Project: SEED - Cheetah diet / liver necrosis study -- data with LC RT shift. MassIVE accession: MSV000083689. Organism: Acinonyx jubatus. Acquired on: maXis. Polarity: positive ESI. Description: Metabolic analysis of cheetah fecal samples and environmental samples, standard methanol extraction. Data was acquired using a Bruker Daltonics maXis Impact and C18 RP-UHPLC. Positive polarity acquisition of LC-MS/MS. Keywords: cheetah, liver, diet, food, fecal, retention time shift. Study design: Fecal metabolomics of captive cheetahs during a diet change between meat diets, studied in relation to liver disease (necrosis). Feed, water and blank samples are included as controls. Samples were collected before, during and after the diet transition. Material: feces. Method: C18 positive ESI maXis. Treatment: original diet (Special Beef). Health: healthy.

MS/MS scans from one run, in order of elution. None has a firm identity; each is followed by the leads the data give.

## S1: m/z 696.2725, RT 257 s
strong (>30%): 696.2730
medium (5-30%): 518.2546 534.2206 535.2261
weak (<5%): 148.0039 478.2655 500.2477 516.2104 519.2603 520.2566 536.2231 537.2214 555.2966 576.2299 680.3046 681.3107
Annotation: Losses from the precursor: C6H10O5 to 534.2206. Tentative formulas, best first: C37H43N3NaO7S+ (score 0.13, explains 90%).

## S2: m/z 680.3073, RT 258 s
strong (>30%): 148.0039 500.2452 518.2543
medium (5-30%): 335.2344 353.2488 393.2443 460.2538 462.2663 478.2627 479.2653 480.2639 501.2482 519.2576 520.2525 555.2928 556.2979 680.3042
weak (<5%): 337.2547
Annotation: Tentative composition C32H51NNaO11S+. (p = 0.69).
Annotated peaks: 680.3042 C32H51NNaO11S+ (precursor) | 555.2928 C30H44NaO8+ | 518.2543 C26H41NNaO6S+ | 500.2452 C26H39NNaO5S+ | 480.2639 C22H42NO8S+ | 393.2443 C21H38NaO3S+ | 337.2547 C19H38NaOS+ | 335.2344 C22H32NaO+

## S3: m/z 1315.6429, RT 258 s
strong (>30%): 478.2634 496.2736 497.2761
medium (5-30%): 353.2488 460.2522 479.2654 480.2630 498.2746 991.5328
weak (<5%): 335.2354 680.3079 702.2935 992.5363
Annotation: Ion C64H103N2O22S2+, likely [2M+H]+ of C32H51NO11S; structure open. This ion alone may not settle the call. (p = 0.77).
Annotated peaks: 498.2746 C22H44NO9S+ | 480.2630 C22H42NO8S+ | 460.2522 C26H38NO4S+ | 353.2488 C24H33O2+

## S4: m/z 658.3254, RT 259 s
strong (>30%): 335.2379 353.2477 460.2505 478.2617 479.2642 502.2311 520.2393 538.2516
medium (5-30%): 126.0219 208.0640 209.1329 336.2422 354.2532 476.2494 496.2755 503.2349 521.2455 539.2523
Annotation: Ion C32H52NO11S+, likely [M+H]+ of C32H51NO11S; structure open. (p = 0.72).
Annotated peaks: 502.2311 C20H40NO11S+ | 496.2755 C22H42NO11+ | 478.2617 C26H40NO5S+ | 476.2494 C22H38NO10+ | 353.2477 C24H33O2+ | 335.2379 C24H31O+ | 209.1329 C16H17+ | 208.0640 C7H14NO4S+ | 126.0219 C2H8NO3S+
Ranked candidates for C32H51NO11S [M+H]+: CC(CCC(=O)NCCS(=O)(=O)O)C1CCC2C3C(OC4OC(CO)C(O)C(O)C4O)CC4=CC(=O)CCC4(C)C3CCC12C (in silico) (0.11) | CC(CCC(=O)NCCS(=O)(=O)O)C1CCC2C3CCC4=CC(=O)CCC4(C)C3CC(OC3OC(CO)C(O)C(O)C3O)C12C (in silico) (0.05) | none of these (0.84)

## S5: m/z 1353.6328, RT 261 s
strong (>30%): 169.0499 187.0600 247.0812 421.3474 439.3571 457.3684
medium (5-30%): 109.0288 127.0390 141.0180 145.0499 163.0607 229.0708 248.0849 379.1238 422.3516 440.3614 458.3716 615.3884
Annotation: Ion C63H101O31+, likely [M+H]+ of C63H100O31; structure open. (p = 0.89).
Annotated peaks: 457.3684 C30H49O3+ | 439.3571 C30H47O2+ | 421.3474 C30H45O+ | 379.1238 C15H23O11+ | 247.0812 C10H15O7+ | 229.0708 C10H13O6+ | 187.0600 C8H11O5+ | 169.0499 C8H9O4+ | 163.0607 C6H11O5+ | 145.0499 C6H9O4+ | 141.0180 C6H5O4+ | 127.0390 C6H7O3+ | 109.0288 C6H5O2+
Ranked candidates for C63H100O31 [M+H]+: CC(=O)OCC1OC(OC2C(O)COC(OC3C(O)C(C)(C)CC4C5=CCC6C7(C)CCC(OC8OC(C(=O)O)C(O)C(O)C8OC8OC(CO)C(O)C(O)C8OC8OC(CO)C(O)C(O)C8O)C(C)(CO)C7CCC6(C)C5(C)CCC43C)C2O)C(O)C(O)C1OC(C)=O (in silico) (0.07) | CC(=O)OCC1OC(OC2C(O)COC(OC3C(O)C(C)(C)CC4C5=CCC6C7(C)CCC(OC8OC(C(=O)O)C(O)C(O)C8OC8OC(CO)C(O)C(O)C8OC8OC(CO)C(O)C(O)C8O)C(C)(CO)C7CCC6(C)C5(C)CCC43C)C2O)C(O)C(OC(C)=O)C1O (in silico) (0.05) | none of these (0.88)

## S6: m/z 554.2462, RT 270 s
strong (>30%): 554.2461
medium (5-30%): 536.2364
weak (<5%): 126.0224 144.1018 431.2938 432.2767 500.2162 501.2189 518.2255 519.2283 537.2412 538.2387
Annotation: Losses from the precursor: H2O to 536.2364, 2 H2O to 518.2255, 3 H2O to 500.2162.

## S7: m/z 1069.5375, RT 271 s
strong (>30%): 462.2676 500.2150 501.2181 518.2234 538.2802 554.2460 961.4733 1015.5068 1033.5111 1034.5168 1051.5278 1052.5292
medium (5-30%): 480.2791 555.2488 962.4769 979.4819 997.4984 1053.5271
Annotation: Losses from the precursor: H2O to 1051.5278, 3 H2O to 1015.5068.

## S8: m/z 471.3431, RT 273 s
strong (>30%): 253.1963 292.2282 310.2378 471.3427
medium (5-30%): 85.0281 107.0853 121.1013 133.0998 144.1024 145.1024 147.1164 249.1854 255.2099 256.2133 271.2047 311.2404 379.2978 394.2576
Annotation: By mass alone: 147.1164 C11H15+, 144.1024 C7H14NO2+, 121.1013 C9H13+, 107.0853 C8H11+, 85.0281 C4H5O2+.

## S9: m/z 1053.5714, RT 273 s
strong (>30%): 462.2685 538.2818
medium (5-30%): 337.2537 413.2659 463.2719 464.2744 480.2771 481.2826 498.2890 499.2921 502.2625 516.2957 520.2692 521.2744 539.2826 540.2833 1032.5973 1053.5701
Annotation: Ion formula C52H90N2NaO14S2+; adduct and structure open. Much of the strong signal is not assigned to this ion.

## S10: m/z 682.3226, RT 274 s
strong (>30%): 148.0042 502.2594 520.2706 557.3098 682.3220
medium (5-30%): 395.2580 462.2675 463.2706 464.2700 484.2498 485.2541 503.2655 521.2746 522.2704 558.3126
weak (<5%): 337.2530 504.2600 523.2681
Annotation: Ion C32H53NNaO11S+, likely [M+Na]+ of C32H53NO11S; structure open. Class: Steroids and steroid derivatives. (p = 0.89).
Annotated peaks: 682.3220 C32H53NNaO11S+ (precursor) | 557.3098 C30H46NaO8+ | 520.2706 C26H43NNaO6S+ | 502.2594 C26H41NNaO5S+ | 484.2498 C26H39NNaO4S+ | 464.2700 C22H42NO7S+ | 395.2580 C21H40NaO3S+ | 148.0042 C2H7NNaO3S+
Ranked candidates for C32H53NO11S [M+Na]+: CC(CCC(=O)NCCS(=O)(=O)O)C1CCC2C3C(=O)CC4CC(OC5OC(CO)C(O)C(O)C5O)CCC4(C)C3CCC12C (in silico) (0.14) | CC(CCC(=O)NCCS(=O)(=O)O)C1CCC2C3C(OC4OC(CO)C(O)C(O)C4O)CC4CC(=O)CCC4(C)C3CCC12C (in silico) (0.04) | none of these (0.82)

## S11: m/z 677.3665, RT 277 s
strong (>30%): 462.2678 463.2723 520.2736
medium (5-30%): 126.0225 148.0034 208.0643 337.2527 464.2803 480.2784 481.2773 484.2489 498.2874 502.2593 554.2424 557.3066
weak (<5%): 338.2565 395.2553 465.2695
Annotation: Tentative composition C32H57N2O11S+. This ion alone may not settle the call.

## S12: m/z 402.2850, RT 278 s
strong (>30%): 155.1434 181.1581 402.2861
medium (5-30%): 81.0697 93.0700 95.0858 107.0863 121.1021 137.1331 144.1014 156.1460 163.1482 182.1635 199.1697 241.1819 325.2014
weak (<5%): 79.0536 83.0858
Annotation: Ion C21H40NO6+, likely [M+H]+ of C21H39NO6; structure open. (p = 0.89).
Annotated peaks: 402.2861 C21H40NO6+ (precursor) | 325.2014 C18H29O5+ | 199.1697 C12H23O2+ | 181.1581 C12H21O+ | 163.1482 C12H19+ | 155.1434 C10H19O+ | 144.1014 C7H14NO2+ | 137.1331 C10H17+ | 121.1021 C9H13+ | 107.0863 C8H11+ | 95.0858 C7H11+ | 93.0700 C7H9+ | 83.0858 C6H11+ | 81.0697 C6H9+ | 79.0536 C6H7+

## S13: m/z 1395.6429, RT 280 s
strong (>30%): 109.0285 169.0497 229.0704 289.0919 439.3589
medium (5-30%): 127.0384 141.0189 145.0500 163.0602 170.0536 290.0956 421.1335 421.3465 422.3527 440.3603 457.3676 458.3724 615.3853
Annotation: Tentative composition C70H95N10O16S2+. This ion alone may not settle the call. (p = 0.58).
Annotated peaks: 141.0189 C6H5O4+ | 127.0384 C6H7O3+ | 109.0285 C6H5O2+

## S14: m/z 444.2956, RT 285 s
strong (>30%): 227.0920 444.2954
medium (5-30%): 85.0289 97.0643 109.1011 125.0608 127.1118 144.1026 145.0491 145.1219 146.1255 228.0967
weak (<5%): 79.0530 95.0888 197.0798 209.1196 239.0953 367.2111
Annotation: Tentative composition C23H42NO7+. (p = 0.77).
Annotated peaks: 444.2954 C23H42NO7+ (precursor) | 367.2111 C20H31O6+ | 227.0920 C11H15O5+ | 145.1219 C8H17O2+ | 145.0491 C6H9O4+ | 144.1026 C7H14NO2+ | 127.1118 C8H15O+ | 109.1011 C8H13+ | 97.0643 C6H9O+ | 85.0289 C4H5O2+

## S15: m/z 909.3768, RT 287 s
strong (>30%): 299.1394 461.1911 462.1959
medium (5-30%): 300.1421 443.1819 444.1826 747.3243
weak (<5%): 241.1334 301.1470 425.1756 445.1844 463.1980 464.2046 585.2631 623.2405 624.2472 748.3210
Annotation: Tentative composition C45H57N4O16+. (p = 0.59).
Annotated peaks: 747.3243 C39H47N4O11+ | 585.2631 C22H41N4O14+ | 443.1819 C23H27N2O7+ | 299.1394 C17H19N2O3+

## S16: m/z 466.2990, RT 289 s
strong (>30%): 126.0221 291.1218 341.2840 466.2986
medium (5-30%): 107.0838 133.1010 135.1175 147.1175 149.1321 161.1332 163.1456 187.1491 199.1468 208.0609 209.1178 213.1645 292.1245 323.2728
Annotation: Ion formula C26H44NO4S+; adduct and structure open. (p = 1.00).
Annotated peaks: 466.2986 C26H44NO4S+ (precursor) | 341.2840 C24H37O+ | 323.2728 C24H35+ | 213.1645 C16H21+ | 209.1178 C12H17O3+ | 208.0609 C10H10NO4+ | 187.1491 C14H19+ | 161.1332 C12H17+ | 149.1321 C11H17+ | 147.1175 C11H15+ | 135.1175 C10H15+ | 133.1010 C10H13+ | 126.0221 C2H8NO3S+

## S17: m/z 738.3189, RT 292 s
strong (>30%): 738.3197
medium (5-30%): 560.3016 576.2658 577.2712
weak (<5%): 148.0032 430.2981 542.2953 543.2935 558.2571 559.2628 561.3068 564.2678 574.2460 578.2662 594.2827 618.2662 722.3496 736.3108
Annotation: Losses from the precursor: C6H10O5 to 576.2658, C6H12O6 to 558.2571.

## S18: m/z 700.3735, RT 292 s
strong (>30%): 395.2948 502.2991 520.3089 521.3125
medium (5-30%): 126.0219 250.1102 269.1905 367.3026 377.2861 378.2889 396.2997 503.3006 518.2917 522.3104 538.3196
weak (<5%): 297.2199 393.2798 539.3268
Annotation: Tentative formulas, best first: C42H49F3N3O3+ (score 0.84, explains 100%). Top candidate: [M+H]+ of C42H48F3N3O3.

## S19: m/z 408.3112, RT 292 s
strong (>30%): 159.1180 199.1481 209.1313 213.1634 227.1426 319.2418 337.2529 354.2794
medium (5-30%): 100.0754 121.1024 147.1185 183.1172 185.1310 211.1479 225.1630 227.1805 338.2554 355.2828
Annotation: Ion C24H42NO4+, likely [M+H]+ of C24H41NO4; structure open. (p = 0.90).
Annotated peaks: 354.2794 C24H36NO+ | 337.2529 C24H33O+ | 319.2418 C24H31+ | 213.1634 C16H21+ | 211.1479 C16H19+ | 199.1481 C15H19+ | 183.1172 C14H15+ | 100.0754 C5H10NO+
Ranked candidates for C24H41NO4 [M+H]+: CC(CCC(N)=O)C1CCC2C3C(O)CC4CC(O)CCC4(C)C3CC(O)C12C (0.45) | CC(CCC(=O)O)C1CCC2C3C(O)CC4CC(N)CCC4(C)C3CC(O)C12C (0.05) | none of these (0.50)

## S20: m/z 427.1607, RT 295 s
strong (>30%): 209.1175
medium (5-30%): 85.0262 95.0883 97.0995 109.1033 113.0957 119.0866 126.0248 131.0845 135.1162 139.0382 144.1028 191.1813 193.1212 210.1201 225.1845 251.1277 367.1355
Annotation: Tentative composition C20H27O10+. (p = 0.80).
Annotated peaks: 251.1277 C14H19O4+ | 209.1175 C12H17O3+ | 139.0382 C7H7O3+ | 135.1162 C10H15+ | 119.0866 C9H11+ | 113.0957 C7H13O+
Ranked candidates for C20H26O10 [M+H]+: O=C(C=CCCCCCCC=CC(=O)OCC1COC(=O)O1)OCC1COC(=O)O1 (0.10) | none of these (0.90)

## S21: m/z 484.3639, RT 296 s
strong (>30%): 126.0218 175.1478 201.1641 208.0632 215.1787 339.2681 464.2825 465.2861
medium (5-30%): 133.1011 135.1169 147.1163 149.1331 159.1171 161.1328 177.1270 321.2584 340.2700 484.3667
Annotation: Tentative composition C27H50NO6+. A better scan would help confirm this. (p = 0.75).
Annotated peaks: 484.3667 C27H50NO6+ (precursor) | 339.2681 C24H35O+ | 321.2584 C24H33+ | 215.1787 C16H23+ | 201.1641 C15H21+ | 177.1270 C12H17O+ | 175.1478 C13H19+ | 161.1328 C12H17+ | 159.1171 C12H15+ | 149.1331 C11H17+ | 147.1163 C11H15+ | 135.1169 C10H15+ | 133.1011 C10H13+

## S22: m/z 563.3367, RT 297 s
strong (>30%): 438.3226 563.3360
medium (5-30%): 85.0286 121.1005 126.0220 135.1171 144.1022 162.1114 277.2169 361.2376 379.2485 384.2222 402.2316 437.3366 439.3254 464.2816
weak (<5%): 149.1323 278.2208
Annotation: Tentative composition C27H51N2O8S+. (p = 0.72).
Annotated peaks: 563.3360 C27H51N2O8S+ (precursor) | 464.2816 C26H42NO4S+ | 438.3226 C25H44NO5+ | 437.3366 C25H45N2O4+ | 402.2316 C20H36NO5S+ | 384.2222 C20H34NO4S+ | 379.2485 C22H35O5+ | 277.2169 C18H29O2+ | 149.1323 C11H17+ | 144.1022 C7H14NO2+ | 135.1171 C10H15+ | 126.0220 C2H8NO3S+ | 121.1005 C9H13+ | 85.0286 C4H5O2+
Ranked candidates for C27H50N2O8S [M+H]+: C[N+](C)(C)CC(CC(=O)[O-])OC(=O)CCCCCCCC=CCCCCCCCC(=O)NCCS(=O)(=O)O (in silico) (0.18) | none of these (0.82)

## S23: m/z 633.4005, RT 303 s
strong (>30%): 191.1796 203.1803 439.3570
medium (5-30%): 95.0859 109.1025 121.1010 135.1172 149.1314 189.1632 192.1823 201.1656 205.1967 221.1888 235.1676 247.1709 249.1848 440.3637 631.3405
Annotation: Likely Calenduloside E, CC1(C)CCC2(C(=O)O)CCC3(C)C(=CCC4C5(C)CCC(OC6OC(C(=O)O)C(O)C(O)C6O)C(C)(C)C5CCC43C)C2C1 or a close isomer (C36H56O9, [M+H]+). (p = 0.78).
Annotated peaks: 440.3637 C30H48O2+• | 439.3570 C30H47O2+ | 249.1848 C16H25O2+ | 203.1803 C15H23+ | 191.1796 C14H23+ | 189.1632 C14H21+ | 135.1172 C10H15+ | 121.1010 C9H13+ | 95.0859 C7H11+
Ranked candidates for C36H56O9 [M+H]+: Calenduloside E, CC1(C)CCC2(C(=O)O)CCC3(C)C(=CCC4C5(C)CCC(OC6OC(C(=O)O)C(O)C(O)C6O)C(C)(C)C5CCC43C)C2C1 (0.78) | CC1CCC2(C(=O)O)CCC3(C)C(=CCC4C5(C)CCC(OC(=O)C(O)C(O)C(O)C(O)C=O)C(C)(C)C5CCC43C)C2C1C (0.04) | none of these (0.18)

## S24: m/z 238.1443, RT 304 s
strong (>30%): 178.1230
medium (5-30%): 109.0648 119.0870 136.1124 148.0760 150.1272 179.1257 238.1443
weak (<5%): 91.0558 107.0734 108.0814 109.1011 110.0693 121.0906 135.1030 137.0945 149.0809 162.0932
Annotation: Ion C13H20NO3+, likely [M+H]+ of C13H19NO3; structure open. (p = 0.85).
Annotated peaks: 238.1443 C13H20NO3+ (precursor) | 178.1230 C11H16NO+ | 150.1272 C10H16N+ | 148.0760 C9H10NO+ | 136.1124 C9H14N+ | 109.0648 C7H9O+ | 108.0814 C7H10N+

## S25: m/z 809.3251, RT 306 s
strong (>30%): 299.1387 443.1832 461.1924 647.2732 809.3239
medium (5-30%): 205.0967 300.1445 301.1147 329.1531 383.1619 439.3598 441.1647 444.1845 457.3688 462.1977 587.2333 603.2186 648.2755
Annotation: Tentative composition C40H49N4O14+. (p = 0.58).
Annotated peaks: 809.3239 C40H49N4O14+ (precursor) | 647.2732 C34H39N4O9+ | 603.2186 C29H35N2O12+ | 461.1924 C23H29N2O8+ | 443.1832 C23H27N2O7+ | 383.1619 C21H23N2O5+ | 329.1531 C23H21O2+ | 301.1147 C11H17N4O6+ | 299.1387 C17H19N2O3+ | 205.0967 C11H13N2O2+
